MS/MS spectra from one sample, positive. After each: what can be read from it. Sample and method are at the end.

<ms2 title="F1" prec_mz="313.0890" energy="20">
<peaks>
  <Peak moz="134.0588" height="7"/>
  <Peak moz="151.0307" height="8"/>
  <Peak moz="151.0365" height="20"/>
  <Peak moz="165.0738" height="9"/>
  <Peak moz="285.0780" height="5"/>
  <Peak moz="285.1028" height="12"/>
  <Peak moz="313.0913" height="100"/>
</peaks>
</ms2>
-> Ion formula probably C12H18NaO8+. This scan alone may not settle the call. Retention 0.2 min.

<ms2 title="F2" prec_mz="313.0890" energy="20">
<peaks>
  <Peak moz="151.0362" height="100" assignment="C6H8NaO3+"/>
  <Peak moz="185.0485" height="13"/>
  <Peak moz="222.1266" height="7"/>
  <Peak moz="285.0891" height="7"/>
  <Peak moz="285.1066" height="11"/>
</peaks>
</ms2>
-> Ion formula probably C12H18NaO8+. Estimated probability 0.62. Retention 0.3 min.

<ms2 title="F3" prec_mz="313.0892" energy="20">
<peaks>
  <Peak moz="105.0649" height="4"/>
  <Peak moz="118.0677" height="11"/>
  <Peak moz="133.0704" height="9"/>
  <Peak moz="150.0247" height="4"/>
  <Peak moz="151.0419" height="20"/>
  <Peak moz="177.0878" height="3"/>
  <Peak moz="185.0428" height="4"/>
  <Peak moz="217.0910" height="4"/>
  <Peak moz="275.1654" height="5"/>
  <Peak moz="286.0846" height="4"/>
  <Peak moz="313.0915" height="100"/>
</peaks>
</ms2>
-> Ion formula probably C12H18NaO8+. This scan alone may not settle the call. Retention 0.3 min.

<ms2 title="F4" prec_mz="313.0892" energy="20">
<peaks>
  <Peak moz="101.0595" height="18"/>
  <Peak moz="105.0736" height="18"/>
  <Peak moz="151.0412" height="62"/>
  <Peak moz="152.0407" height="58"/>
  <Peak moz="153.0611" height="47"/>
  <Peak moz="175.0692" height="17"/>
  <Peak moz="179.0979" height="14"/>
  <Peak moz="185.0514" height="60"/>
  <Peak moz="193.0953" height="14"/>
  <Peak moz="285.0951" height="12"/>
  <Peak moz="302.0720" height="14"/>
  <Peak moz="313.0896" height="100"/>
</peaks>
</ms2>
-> Ion formula probably C12H18NaO8+. This scan alone may not settle the call. Some main peaks are unassigned, so the spectrum may be mixed. Retention 0.3 min.

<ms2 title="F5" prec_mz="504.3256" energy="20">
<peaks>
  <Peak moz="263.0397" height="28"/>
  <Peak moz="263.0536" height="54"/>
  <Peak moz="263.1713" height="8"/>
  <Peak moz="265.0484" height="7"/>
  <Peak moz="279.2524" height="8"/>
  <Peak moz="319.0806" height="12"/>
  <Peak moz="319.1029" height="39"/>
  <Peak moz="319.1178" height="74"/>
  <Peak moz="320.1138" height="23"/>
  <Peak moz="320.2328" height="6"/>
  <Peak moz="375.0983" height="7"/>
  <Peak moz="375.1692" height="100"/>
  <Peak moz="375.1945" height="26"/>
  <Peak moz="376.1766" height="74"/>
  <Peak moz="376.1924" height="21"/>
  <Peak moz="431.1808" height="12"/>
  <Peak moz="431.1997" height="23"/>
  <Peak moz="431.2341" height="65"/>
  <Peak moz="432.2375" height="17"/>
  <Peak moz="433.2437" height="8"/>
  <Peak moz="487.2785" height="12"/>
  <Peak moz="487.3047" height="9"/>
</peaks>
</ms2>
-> Ion formula probably C29H47NO4P+. This scan alone may not settle the call. Some main peaks are unassigned, so the spectrum may be mixed. Retention 1.8 min.

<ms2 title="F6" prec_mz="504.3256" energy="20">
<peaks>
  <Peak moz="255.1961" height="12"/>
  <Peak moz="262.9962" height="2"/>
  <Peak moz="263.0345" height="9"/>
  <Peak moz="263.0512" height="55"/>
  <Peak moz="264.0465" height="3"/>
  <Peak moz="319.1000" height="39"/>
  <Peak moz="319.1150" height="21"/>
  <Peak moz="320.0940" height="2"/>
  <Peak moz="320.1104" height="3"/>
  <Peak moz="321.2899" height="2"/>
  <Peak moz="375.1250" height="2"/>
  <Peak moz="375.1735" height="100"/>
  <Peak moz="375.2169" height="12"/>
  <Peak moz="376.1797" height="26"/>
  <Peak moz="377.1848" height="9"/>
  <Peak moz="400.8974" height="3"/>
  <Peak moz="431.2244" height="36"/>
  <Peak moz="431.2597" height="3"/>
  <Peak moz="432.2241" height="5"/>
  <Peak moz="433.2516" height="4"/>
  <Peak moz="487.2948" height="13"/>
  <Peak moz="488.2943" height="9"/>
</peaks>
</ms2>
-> Ion formula probably C29H47NO4P+. Retention 1.8 min.

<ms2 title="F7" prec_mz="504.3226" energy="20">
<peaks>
  <Peak moz="195.0404" height="5"/>
  <Peak moz="263.0395" height="18"/>
  <Peak moz="263.0587" height="14"/>
  <Peak moz="264.0597" height="14"/>
  <Peak moz="319.1086" height="34" assignment="C17H20O4P+"/>
  <Peak moz="319.1216" height="14"/>
  <Peak moz="320.1050" height="4" assignment="C16H19NO4P+"/>
  <Peak moz="320.1360" height="2"/>
  <Peak moz="375.1693" height="100" assignment="C21H28O4P+"/>
  <Peak moz="375.1918" height="47"/>
  <Peak moz="375.2451" height="2"/>
  <Peak moz="375.2946" height="2"/>
  <Peak moz="376.1573" height="2"/>
  <Peak moz="376.1826" height="21"/>
  <Peak moz="377.1702" height="3"/>
  <Peak moz="431.2385" height="32" assignment="C25H36O4P+ (C4H11N lost)"/>
  <Peak moz="432.2478" height="5"/>
  <Peak moz="487.2047" height="3"/>
  <Peak moz="487.2981" height="25" assignment="C29H44O4P+ (NH3 lost)"/>
  <Peak moz="488.0167" height="2"/>
  <Peak moz="488.2801" height="2"/>
  <Peak moz="488.3099" height="18"/>
</peaks>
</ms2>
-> Ion formula probably C29H47NO4P+. This scan alone may not settle the call. Estimated probability 0.73. Retention 1.8 min.

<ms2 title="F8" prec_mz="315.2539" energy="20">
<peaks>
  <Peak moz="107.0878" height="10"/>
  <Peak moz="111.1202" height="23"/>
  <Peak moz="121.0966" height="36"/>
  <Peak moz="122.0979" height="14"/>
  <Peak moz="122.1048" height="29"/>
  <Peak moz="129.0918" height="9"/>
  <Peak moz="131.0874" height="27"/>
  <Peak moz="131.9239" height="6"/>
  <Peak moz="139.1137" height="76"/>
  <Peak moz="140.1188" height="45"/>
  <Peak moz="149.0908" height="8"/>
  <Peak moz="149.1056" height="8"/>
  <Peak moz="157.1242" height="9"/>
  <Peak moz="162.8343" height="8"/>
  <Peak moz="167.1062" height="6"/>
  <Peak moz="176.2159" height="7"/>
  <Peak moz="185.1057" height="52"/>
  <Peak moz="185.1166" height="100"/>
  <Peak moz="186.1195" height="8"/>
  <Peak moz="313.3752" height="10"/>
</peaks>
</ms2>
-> The ion is C18H35O4+. Some main peaks are unassigned, so the spectrum may be mixed. Retention 2.3 min.

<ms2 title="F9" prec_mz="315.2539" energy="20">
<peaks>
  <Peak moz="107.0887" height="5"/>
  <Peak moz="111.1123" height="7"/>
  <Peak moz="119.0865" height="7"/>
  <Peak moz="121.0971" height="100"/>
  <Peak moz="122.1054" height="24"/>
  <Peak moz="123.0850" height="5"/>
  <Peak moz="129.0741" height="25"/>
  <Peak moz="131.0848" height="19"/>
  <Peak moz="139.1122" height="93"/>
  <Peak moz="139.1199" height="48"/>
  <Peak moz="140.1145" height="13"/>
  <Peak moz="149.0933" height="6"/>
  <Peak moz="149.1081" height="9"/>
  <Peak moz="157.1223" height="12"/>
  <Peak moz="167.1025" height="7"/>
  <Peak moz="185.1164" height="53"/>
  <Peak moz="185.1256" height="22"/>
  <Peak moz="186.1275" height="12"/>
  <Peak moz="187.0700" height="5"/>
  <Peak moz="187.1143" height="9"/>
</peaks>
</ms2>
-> The ion is C18H35O4+. This scan alone may not settle the call. Some main peaks are unassigned, so the spectrum may be mixed. Retention 2.3 min.

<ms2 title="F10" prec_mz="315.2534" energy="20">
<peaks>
  <Peak moz="103.0391" height="10" assignment="C4H7O3+"/>
  <Peak moz="105.0737" height="41"/>
  <Peak moz="106.0305" height="12"/>
  <Peak moz="107.0939" height="31"/>
  <Peak moz="111.1184" height="31" assignment="C8H15+"/>
  <Peak moz="121.0996" height="85" assignment="C9H13+"/>
  <Peak moz="121.1112" height="34"/>
  <Peak moz="122.1058" height="13"/>
  <Peak moz="123.0785" height="7"/>
  <Peak moz="125.0296" height="7"/>
  <Peak moz="131.0880" height="15"/>
  <Peak moz="139.1066" height="50"/>
  <Peak moz="139.1133" height="78" assignment="C9H15O+"/>
  <Peak moz="140.1175" height="18"/>
  <Peak moz="149.1025" height="7"/>
  <Peak moz="157.1351" height="10"/>
  <Peak moz="171.0958" height="8"/>
  <Peak moz="185.1160" height="100" assignment="C10H17O3+"/>
  <Peak moz="186.1222" height="14"/>
  <Peak moz="255.1631" height="19"/>
</peaks>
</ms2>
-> Tentatively Dibutyl sebacate, CCCCOC(=O)CCCCCCCCC(=O)OCCCC (C18H34O4, [M+H]+). Class: Fatty Acyls. Estimated probability 0.59. Retention 2.3 min.
Chance of each structure for C18H34O4 [M+H]+: Dibutyl sebacate, CCCCOC(=O)CCCCCCCCC(=O)OCCCC (59%) | bis(2-methylpropyl) decanedioate, CC(C)COC(=O)CCCCCCCCC(=O)OCC(C)C (6%) | not listed (35%)

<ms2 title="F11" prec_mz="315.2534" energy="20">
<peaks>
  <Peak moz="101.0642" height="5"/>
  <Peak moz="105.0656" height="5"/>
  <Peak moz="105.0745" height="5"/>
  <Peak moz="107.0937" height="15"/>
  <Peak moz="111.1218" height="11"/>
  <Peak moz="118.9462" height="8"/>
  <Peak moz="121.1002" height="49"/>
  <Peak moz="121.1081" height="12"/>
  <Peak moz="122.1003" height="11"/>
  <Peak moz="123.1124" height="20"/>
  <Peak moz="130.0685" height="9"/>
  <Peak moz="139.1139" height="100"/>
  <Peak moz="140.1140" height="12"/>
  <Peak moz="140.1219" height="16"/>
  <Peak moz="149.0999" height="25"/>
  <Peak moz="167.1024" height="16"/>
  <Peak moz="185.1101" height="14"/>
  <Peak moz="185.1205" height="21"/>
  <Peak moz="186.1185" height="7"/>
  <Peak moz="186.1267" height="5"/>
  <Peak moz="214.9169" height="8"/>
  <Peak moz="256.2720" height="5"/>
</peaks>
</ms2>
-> The ion is C18H35O4+. This scan alone may not settle the call. Some main peaks are unassigned, so the spectrum may be mixed. Retention 2.3 min.

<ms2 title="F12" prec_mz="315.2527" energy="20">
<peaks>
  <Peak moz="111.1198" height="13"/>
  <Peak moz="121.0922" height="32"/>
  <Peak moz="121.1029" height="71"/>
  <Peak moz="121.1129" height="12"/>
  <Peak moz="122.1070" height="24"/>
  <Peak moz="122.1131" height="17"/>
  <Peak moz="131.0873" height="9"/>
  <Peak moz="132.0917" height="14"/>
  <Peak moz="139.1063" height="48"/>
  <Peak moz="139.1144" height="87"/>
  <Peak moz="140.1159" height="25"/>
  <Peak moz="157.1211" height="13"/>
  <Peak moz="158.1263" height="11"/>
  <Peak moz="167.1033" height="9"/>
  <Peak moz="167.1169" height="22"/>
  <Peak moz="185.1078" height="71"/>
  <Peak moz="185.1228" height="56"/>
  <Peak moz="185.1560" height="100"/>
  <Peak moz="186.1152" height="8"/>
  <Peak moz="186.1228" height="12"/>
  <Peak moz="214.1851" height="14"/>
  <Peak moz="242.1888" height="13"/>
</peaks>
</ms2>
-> Ion formula probably C18H35O4+. Some main peaks are unassigned, so the spectrum may be mixed. Retention 2.3 min.

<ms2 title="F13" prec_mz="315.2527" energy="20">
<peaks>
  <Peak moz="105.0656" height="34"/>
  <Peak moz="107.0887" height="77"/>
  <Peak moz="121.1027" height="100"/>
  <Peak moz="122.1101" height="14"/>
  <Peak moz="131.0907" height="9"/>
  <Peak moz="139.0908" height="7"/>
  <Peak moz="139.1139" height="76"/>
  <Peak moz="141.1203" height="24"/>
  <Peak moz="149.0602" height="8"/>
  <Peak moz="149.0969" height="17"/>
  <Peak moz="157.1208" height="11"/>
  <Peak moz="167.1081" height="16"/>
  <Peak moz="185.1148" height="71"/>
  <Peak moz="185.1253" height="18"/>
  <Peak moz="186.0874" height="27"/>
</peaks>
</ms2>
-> Tentatively Dibutyl sebacate, CCCCOC(=O)CCCCCCCCC(=O)OCCCC (C18H34O4, [M+H]+). Some main peaks are unassigned, so the spectrum may be mixed. Retention 2.3 min.

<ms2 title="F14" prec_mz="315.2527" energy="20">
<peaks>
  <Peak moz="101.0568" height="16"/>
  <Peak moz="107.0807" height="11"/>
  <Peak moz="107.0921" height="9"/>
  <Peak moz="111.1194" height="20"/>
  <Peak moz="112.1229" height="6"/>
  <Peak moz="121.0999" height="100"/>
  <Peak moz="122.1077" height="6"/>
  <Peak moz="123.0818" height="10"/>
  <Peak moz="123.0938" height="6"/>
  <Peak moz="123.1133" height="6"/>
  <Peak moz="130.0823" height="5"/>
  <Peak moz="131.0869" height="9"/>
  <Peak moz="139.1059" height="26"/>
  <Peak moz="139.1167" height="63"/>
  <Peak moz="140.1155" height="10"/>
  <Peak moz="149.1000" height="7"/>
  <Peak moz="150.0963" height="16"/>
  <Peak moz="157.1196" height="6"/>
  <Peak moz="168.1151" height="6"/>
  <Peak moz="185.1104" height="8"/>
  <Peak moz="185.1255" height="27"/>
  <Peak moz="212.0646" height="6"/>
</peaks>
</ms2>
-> The ion is C18H35O4+. This scan alone may not settle the call. Some main peaks are unassigned, so the spectrum may be mixed. Retention 2.3 min.

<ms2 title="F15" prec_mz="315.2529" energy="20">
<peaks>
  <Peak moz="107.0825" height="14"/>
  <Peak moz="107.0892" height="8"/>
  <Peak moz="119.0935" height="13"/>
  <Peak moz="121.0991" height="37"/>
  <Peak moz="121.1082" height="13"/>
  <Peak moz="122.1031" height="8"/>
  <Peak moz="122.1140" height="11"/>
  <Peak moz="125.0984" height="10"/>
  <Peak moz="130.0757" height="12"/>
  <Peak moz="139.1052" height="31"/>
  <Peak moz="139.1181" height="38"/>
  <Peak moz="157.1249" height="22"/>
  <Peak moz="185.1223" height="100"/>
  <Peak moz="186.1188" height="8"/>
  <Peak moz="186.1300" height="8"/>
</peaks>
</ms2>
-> Ion formula probably C18H35O4+. This scan alone may not settle the call. Some main peaks are unassigned, so the spectrum may be mixed. Retention 2.3 min.

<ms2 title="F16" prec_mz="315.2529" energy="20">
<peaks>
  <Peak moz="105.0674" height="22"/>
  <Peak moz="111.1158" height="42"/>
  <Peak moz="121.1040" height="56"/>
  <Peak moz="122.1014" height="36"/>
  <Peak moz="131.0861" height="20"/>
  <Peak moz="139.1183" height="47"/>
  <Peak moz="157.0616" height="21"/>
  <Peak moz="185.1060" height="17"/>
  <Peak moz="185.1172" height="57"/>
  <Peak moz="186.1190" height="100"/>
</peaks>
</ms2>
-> Ion formula probably C18H35O4+. Some main peaks are unassigned, so the spectrum may be mixed. Retention 2.3 min.

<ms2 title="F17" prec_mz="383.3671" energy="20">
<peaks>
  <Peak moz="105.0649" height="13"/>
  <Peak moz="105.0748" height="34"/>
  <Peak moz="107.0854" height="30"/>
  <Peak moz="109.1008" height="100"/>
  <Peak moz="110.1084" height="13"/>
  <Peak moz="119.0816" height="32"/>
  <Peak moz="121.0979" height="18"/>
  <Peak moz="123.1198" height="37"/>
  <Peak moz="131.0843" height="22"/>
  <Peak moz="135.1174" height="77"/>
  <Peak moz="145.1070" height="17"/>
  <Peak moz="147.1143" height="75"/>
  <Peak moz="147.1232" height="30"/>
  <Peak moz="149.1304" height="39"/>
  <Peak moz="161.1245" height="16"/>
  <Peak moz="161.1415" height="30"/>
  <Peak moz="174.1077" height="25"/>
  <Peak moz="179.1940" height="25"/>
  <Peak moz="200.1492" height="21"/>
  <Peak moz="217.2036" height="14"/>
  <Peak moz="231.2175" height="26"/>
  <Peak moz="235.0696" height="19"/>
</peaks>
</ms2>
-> Small ions: 161.1415 C6H17N4O+, 147.1232 C5H15N4O+, 135.1174 C10H15+. Retention 3.3 min.

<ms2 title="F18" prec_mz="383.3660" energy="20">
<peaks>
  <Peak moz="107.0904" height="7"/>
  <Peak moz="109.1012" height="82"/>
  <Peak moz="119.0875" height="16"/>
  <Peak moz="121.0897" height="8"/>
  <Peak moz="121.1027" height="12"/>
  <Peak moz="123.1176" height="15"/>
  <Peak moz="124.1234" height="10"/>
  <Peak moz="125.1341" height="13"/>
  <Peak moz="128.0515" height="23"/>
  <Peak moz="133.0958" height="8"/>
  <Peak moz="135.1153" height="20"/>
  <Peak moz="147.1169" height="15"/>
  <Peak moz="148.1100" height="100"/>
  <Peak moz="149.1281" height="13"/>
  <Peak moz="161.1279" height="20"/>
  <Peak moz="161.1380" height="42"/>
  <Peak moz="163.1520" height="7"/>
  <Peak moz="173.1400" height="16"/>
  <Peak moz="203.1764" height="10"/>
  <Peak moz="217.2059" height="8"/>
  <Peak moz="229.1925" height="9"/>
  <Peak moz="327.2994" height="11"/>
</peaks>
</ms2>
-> Ion formula probably C28H47+. Some main peaks are unassigned, so the spectrum may be mixed. Retention 3.3 min.

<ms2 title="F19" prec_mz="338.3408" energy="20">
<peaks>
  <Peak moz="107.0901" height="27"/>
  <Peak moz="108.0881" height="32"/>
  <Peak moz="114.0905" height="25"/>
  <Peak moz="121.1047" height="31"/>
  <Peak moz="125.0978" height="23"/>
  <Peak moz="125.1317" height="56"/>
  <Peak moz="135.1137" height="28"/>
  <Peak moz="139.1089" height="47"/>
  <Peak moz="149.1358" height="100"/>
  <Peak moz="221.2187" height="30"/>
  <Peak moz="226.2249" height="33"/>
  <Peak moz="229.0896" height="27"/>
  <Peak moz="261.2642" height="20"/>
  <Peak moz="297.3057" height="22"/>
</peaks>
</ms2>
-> Ion formula probably C22H44NO+. Some main peaks are unassigned, so the spectrum may be mixed. Retention 3.3 min.

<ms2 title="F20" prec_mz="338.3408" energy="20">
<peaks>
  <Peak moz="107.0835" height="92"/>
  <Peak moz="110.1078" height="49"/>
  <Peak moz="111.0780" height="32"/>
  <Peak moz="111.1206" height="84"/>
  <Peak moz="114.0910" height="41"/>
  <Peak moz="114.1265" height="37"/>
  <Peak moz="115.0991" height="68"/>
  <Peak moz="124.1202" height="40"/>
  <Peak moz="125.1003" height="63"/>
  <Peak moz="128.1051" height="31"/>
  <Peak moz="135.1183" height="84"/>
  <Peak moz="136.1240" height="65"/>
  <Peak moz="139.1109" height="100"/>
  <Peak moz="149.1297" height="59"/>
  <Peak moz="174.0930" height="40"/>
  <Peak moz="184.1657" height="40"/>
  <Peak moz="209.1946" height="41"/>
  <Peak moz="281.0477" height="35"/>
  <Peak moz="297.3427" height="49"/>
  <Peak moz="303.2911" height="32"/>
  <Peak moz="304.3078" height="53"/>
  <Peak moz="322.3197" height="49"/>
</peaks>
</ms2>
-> Ion formula probably C22H44NO+. This scan alone may not settle the call. Some main peaks are unassigned, so the spectrum may be mixed. Retention 3.3 min.

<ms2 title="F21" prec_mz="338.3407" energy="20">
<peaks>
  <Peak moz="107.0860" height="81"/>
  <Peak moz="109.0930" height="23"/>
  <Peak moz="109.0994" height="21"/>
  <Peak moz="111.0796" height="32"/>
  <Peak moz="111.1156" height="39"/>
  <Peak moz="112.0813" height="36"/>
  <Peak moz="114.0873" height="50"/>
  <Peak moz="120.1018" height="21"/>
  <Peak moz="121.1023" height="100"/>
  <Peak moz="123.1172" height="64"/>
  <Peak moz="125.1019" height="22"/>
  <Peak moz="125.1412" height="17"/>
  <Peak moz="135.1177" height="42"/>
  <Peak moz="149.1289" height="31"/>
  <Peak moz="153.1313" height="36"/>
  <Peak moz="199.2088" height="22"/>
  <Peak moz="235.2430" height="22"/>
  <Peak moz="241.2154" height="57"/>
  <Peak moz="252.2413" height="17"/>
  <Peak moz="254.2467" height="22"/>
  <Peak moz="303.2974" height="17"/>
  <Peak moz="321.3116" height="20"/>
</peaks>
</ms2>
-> Ion formula probably C22H44NO+. This scan alone may not settle the call. Some main peaks are unassigned, so the spectrum may be mixed. Retention 3.3 min.

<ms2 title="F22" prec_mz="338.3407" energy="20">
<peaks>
  <Peak moz="100.0756" height="100" assignment="C5H10NO+"/>
  <Peak moz="100.1129" height="23" assignment="C6H14N+"/>
  <Peak moz="107.0840" height="55" assignment="C8H11+"/>
  <Peak moz="109.1020" height="58" assignment="C8H13+"/>
  <Peak moz="111.0780" height="21"/>
  <Peak moz="111.1059" height="38"/>
  <Peak moz="111.1166" height="52" assignment="C8H15+"/>
  <Peak moz="112.1170" height="21"/>
  <Peak moz="114.0924" height="46" assignment="C6H12NO+"/>
  <Peak moz="121.0976" height="49"/>
  <Peak moz="121.1131" height="41"/>
  <Peak moz="124.1150" height="95"/>
  <Peak moz="125.0978" height="37" assignment="C8H13O+"/>
  <Peak moz="125.1315" height="25" assignment="C9H17+"/>
  <Peak moz="126.1390" height="26"/>
  <Peak moz="135.1066" height="15"/>
  <Peak moz="135.1185" height="37" assignment="C10H15+"/>
  <Peak moz="139.1113" height="29" assignment="C9H15O+"/>
  <Peak moz="170.1537" height="16" assignment="C10H20NO+"/>
  <Peak moz="205.1874" height="14"/>
  <Peak moz="304.2598" height="14"/>
  <Peak moz="338.3359" height="14"/>
</peaks>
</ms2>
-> Ion formula probably C22H44NO+. Estimated probability 0.70. Retention 3.3 min.

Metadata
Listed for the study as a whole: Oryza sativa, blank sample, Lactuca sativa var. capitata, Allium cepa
Mass spectrometer: Waters Xevo G2 Q-Tof
This injection: organism: Ananas comosus; tissue: fruit storage parenchyma(fruit flesh)
Data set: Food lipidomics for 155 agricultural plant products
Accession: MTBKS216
